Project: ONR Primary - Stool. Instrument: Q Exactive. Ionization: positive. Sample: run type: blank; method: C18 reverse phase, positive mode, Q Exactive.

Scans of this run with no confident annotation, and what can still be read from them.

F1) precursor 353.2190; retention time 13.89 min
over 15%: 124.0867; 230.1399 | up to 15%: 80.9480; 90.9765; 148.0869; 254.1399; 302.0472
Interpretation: Probably not a sample metabolite as such: magnesium adduct ion, MgC13H35N3O4S+. A better scan would help confirm this. Estimated probability 0.69.

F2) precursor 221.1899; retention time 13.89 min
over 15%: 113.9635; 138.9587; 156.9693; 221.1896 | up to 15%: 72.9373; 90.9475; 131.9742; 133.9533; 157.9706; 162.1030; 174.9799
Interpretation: Reads as inorganic or metal-containing ion. Estimated probability 0.80.

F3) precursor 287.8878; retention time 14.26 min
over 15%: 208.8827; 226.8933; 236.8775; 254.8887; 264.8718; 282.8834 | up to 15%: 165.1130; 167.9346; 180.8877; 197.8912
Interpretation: Reads as inorganic or metal-containing ion. Estimated probability 0.80.

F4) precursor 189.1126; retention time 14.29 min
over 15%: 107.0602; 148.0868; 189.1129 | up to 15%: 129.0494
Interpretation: Tentative composition C10H13N4+. Estimated probability 0.51.
Assigned peaks: 189.1129 = precursor; 148.0868 = C8H10N3+; 107.0602 = C6H7N2+
